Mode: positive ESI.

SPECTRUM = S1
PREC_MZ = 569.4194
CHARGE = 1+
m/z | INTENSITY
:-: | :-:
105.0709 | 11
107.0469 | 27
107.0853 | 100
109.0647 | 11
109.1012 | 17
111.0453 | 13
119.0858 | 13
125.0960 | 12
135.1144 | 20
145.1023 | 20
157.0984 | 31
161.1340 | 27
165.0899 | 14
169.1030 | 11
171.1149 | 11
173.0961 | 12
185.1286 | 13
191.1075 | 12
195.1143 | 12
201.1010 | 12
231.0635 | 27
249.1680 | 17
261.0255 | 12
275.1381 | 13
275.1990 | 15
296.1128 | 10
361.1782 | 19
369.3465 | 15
Ion formula probably C36H57O5+. Estimated probability 0.54. RT 14.9 min.
Peak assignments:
- 105.0709 C8H9+
- 107.0853 C8H11+
- 109.0647 C7H9O+
- 109.1012 C8H13+
- 119.0858 C9H11+
- 125.0960 C8H13O+
- 165.0899 C10H13O2+
- 171.1149 C13H15+
- 173.0961 C12H13O+
- 191.1075 C12H15O2+
- 231.0635 C13H11O4+
- 249.1680 C12H25O5+
- 275.1990 C18H27O2+

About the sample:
Species: Oldenlandia diffusa
Instrument: 6545 Q-TOF LC/MS
Preparation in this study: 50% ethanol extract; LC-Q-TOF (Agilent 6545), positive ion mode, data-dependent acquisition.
Study design: Herbal medicine extract of Oldenlandia diffusa (BHSSC) was prepared with 50% ethanol and profiled by LC-Q-TOF in positive ion mode. Five replicate data-dependent acquisition runs are provided with no comparison groups.
Material: herbal medicine (traditional Chinese medicine) extract
Extract: 50% ethanol
Dataset: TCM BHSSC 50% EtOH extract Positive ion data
